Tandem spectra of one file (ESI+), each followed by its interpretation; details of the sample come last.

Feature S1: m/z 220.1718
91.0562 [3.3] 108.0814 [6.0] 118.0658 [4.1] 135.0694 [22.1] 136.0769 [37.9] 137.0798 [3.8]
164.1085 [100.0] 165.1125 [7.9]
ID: Tentatively 6-Ethoxy-2,3,4-trimethyl-1,2,3,4-tetrahydroquinoline, CCOc1ccc2c(c1)C(C)CC(C)(C)N2 (C14H21NO, [M+H]+). Retention time: 4.2 min.
Peaks: 108.0814: C7H10N+; 118.0658: C8H8N+; 136.0769: C8H10NO+ loss of C6H12; 164.1085: C10H14NO+ loss of C4H8
Chance of each structure for C14H21NO [M+H]+: 6-Ethoxy-2,3,4-trimethyl-1,2,3,4-tetrahydroquinoline, CCOc1ccc2c(c1)C(C)CC(C)(C)N2 0.57; 8-ethoxy-2,2,4-trimethyl-3,4-dihydro-1H-quinoline, CCOc1cccc2c1NC(C)(C)CC2C 0.22; 7-ethoxy-2,2,4-trimethyl-3,4-dihydro-1H-quinoline, CCOc1ccc2c(c1)NC(C)(C)CC2C 0.05; 7-ethoxy-1,1,3-trimethyl-2,3-dihydroinden-4-amine, CCOc1ccc(N)c2c1C(C)(C)CC2C 0.04; not listed 0.12

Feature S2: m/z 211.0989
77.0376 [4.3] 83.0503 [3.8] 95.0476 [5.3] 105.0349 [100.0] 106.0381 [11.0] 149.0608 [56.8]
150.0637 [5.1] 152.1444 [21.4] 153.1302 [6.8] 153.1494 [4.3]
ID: Likely 2-(2-Hydroxyethoxy)ethyl benzoate, O=C(OCCOCCO)c1ccccc1 (C11H14O4, [M+H]+). Retention time: 4.2 min.
Peaks: 77.0376: C6H5+ phenyl; 105.0349: C7H5O+ benzoyl; 149.0608: C9H9O2+ (piece *CCOC(=O)c1ccccc1)
Chance of each structure for C11H14O4 [M+H]+: 2-(2-Hydroxyethoxy)ethyl benzoate, O=C(OCCOCCO)c1ccccc1 0.74; not listed 0.26

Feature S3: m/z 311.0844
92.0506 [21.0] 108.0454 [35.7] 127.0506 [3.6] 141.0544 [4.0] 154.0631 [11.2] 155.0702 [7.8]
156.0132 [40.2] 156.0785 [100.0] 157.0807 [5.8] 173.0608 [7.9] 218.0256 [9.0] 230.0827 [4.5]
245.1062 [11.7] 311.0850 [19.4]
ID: Likely Sulfadimethoxine, COc1cc(NS(=O)(=O)c2ccc(N)cc2)nc(OC)n1 (C12H14N4O4S, [M+H]+). A better scan would help confirm this. Retention time: 4.4 min.
Peaks: 92.0506: C6H6N+ (piece *c1ccc(N)cc1); 108.0454: C6H6NO+; 141.0544: C7H9O3+; 155.0702: C8H11O3+; 156.0132: C6H6NO2S+ (piece *S(=O)(=O)c1ccc(N)cc1); 156.0785: C6H10N3O2+ (piece *Nc1cc(OC)nc(OC)n1); 245.1062: C12H13N4O2+ loss of H2O2S; 311.0850: precursor
Chance of each structure for C12H14N4O4S [M+H]+: Sulfadimethoxine, COc1cc(NS(=O)(=O)c2ccc(N)cc2)nc(OC)n1 0.72; Sulfadoxine, COc1ncnc(NS(=O)(=O)c2ccc(N)cc2)c1OC 0.07; sulphamoprine, COc1cc(OC)nc(NS(=O)(=O)c2ccc(N)cc2)n1 0.05; not listed 0.16

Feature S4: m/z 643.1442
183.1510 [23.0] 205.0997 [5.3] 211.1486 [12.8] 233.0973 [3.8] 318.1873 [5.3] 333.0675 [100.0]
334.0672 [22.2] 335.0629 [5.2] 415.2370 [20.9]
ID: Ion formula probably C24H28N8NaO8S2+. A better scan would help confirm this. Retention time: 4.4 min.
Peaks: 183.1510: C10H19N2O+

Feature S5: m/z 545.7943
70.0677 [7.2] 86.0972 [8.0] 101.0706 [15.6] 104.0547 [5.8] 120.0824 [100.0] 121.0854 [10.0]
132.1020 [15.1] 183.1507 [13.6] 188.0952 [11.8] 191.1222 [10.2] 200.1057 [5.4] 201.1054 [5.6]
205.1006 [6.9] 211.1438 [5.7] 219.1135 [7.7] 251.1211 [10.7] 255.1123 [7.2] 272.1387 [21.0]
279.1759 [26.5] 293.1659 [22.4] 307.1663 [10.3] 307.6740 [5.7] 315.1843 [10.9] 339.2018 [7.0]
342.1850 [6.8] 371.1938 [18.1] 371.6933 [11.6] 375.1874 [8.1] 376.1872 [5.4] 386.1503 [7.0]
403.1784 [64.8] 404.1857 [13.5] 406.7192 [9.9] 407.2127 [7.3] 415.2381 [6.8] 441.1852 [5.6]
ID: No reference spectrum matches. Formula: undetermined. Low-mass fragments fit 101.0706 C4H9N2O+, 86.0972 C5H12N+. Retention time: 4.4 min.

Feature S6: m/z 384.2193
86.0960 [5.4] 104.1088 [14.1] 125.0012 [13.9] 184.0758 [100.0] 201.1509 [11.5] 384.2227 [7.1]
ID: Tentatively the lipid LPC 8:0 (C16H34NO7P, [M+H]+). Retention time: 4.5 min.
Peaks: 86.0960: C5H12N+; 104.1088: C5H14NO+; 125.0012: C2H6O4P+; 201.1509: C11H21O3+

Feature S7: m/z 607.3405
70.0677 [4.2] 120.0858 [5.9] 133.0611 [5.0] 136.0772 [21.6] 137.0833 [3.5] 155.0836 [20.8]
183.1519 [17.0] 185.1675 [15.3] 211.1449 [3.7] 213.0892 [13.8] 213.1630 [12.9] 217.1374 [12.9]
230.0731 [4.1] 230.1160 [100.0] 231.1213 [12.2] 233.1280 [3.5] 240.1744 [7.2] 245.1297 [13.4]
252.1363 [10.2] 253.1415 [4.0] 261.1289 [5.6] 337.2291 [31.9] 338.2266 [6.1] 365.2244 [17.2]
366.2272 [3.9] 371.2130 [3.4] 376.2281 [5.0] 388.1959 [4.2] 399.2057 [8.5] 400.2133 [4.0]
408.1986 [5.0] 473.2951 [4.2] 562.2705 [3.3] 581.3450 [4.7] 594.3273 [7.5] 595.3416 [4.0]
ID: Ion formula probably C33H49O10+. What was isolated is the M+2 isotope of that ion. Retention time: 4.5 min.

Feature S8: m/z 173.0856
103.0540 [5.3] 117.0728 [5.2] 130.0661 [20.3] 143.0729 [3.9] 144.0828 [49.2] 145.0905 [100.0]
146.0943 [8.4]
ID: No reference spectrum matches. Formula: undetermined. Precursor loses CO to 145.0905. Low-mass fragments fit 130.0661 C9H8N+. Retention time: 4.7 min.

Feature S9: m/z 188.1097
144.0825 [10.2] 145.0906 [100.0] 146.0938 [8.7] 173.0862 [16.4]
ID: C12H14NO+; most likely C12H13NO as [M+H]+. No structure assigned. A better scan would help confirm this. Retention time: 4.7 min.
Peaks: 144.0825: C10H10N+ loss of C2H4O

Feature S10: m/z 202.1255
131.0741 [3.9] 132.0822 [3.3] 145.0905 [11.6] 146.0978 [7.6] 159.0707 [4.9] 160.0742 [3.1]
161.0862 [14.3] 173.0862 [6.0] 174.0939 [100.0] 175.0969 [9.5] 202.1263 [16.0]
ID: [M+H]+ of C13H15NO; a weak lead is 6-ethoxy-2,4-dimethylquinoline, CCOc1ccc2nc(C)cc(C)c2c1 or something close to it. Retention time: 4.7 min.
Peaks: 146.0978: C10H12N+ loss of C3H4O; 174.0939: C11H12NO+ loss of C2H4
Chance of each structure for C13H15NO [M+H]+: 6-ethoxy-2,4-dimethylquinoline, CCOc1ccc2nc(C)cc(C)c2c1 0.39; not listed 0.61

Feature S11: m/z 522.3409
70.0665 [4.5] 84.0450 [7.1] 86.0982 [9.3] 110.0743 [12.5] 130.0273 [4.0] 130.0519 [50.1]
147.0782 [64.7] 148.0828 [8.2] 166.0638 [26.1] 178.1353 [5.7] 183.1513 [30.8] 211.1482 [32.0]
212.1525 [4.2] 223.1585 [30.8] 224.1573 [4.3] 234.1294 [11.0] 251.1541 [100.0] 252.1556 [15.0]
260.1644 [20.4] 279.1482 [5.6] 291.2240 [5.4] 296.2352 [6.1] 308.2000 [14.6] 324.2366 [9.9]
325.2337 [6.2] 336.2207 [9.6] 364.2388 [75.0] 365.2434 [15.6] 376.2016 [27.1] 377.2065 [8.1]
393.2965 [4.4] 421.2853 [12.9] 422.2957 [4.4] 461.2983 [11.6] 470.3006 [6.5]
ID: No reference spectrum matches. Formula: undetermined. Low-mass fragments fit 86.0982 C5H12N+, 84.0450 C4H6NO+. Retention time: 4.7 min.

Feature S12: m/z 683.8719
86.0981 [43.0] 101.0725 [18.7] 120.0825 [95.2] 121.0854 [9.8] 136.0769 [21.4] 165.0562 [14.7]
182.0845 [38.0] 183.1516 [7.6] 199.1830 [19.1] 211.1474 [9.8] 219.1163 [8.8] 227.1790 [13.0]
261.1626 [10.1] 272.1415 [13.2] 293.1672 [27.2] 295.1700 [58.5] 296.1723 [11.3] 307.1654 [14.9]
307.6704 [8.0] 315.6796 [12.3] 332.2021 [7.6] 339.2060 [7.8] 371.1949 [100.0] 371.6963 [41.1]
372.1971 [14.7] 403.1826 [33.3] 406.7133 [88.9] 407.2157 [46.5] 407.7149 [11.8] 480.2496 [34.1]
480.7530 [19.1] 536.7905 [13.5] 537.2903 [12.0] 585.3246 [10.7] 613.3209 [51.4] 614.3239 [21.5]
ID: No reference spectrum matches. Formula: undetermined. Low-mass fragments fit 101.0725 C4H9N2O+, 86.0981 C5H12N+. Retention time: 4.8 min.

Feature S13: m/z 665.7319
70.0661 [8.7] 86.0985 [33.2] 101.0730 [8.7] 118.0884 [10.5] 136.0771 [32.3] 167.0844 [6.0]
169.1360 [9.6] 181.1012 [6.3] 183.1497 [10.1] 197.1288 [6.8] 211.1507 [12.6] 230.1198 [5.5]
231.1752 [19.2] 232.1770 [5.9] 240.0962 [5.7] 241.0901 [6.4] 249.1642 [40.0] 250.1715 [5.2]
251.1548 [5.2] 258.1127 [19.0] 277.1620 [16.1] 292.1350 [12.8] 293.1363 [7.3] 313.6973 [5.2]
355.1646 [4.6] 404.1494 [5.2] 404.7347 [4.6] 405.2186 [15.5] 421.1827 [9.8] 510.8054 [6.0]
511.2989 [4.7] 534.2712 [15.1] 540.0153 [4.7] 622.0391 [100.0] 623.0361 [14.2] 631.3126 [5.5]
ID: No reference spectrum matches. Formula: undetermined. Low-mass fragments fit 169.1360 C9H17N2O+, 118.0884 C5H12NO2+, 101.0730 C4H9N2O+, 86.0985 C5H12N+, 70.0661 C4H8N+. Retention time: 5.0 min.

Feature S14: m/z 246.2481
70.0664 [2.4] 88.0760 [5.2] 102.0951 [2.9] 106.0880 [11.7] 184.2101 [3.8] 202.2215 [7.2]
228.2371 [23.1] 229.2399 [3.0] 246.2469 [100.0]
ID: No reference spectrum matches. Formula: undetermined. Precursor loses H2O to 228.2371. Retention time: 5.0 min.

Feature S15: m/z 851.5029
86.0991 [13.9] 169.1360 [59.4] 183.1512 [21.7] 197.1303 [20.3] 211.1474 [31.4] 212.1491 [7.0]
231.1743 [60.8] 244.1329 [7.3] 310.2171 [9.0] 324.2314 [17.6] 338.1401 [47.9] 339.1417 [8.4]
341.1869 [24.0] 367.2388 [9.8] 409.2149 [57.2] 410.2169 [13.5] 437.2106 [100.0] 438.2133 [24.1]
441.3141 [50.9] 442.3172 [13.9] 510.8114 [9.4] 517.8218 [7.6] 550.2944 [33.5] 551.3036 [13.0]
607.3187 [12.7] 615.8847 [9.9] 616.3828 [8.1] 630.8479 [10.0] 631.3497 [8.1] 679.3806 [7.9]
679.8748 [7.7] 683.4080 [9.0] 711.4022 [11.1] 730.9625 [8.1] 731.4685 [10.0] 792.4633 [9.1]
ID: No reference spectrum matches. Formula: undetermined. Low-mass fragments fit 169.1360 C9H17N2O+. Retention time: 5.1 min.

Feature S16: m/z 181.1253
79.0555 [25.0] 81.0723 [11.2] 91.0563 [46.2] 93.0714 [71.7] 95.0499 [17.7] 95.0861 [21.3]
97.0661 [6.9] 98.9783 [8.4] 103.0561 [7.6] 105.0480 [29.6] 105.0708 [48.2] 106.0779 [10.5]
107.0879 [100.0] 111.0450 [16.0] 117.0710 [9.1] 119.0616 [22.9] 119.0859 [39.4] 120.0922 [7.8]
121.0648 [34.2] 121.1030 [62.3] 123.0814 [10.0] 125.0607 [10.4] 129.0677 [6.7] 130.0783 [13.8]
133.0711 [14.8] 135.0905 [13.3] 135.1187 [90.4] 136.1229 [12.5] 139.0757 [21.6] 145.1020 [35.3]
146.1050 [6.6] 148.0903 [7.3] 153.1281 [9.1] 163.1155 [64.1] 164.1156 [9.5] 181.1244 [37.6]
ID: C11H17O2+; most likely C11H16O2 as [M+H]+. No structure assigned. Retention time: 5.2 min.
Peaks: 79.0555: C6H7+; 91.0563: C7H7+ loss of C4H10O2; 93.0714: C7H9+ loss of C4H8O2; 95.0499: C6H7O+ loss of C5H10O; 95.0861: C7H11+ loss of C4H6O2; 97.0661: C6H9O+ loss of C5H8O; 103.0561: C8H7+ loss of C3H10O2; 105.0708: C8H9+ loss of C3H8O2; 111.0450: C6H7O2+ loss of C5H10; 117.0710: C9H9+ loss of C2H8O2; 119.0859: C9H11+ loss of C2H6O2; 121.0648: C8H9O+ loss of C3H8O; 121.1030: C9H13+ loss of C2H4O2; 123.0814: C8H11O+ loss of C3H6O; 125.0607: C7H9O2+ loss of C4H8; 135.1187: C10H15+ loss of CH2O2; 139.0757: C8H11O2+ loss of C3H6; 145.1020: C11H13+ loss of 2 H2O; 153.1281: C10H17O+ loss of CO; 181.1244: precursor

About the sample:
Source given for the study: food metagenome
Mass spectrometer: maXis
Preparation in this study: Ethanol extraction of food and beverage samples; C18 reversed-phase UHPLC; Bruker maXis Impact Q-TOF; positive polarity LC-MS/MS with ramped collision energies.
Material: food and beverage
Extract: ethanol
Method: C18 RP-UHPLC, Bruker maXis Impact Q-TOF, positive mode LC-MS/MS
Title: Global Foodomics dataset 3500
Keywords: food
MassIVE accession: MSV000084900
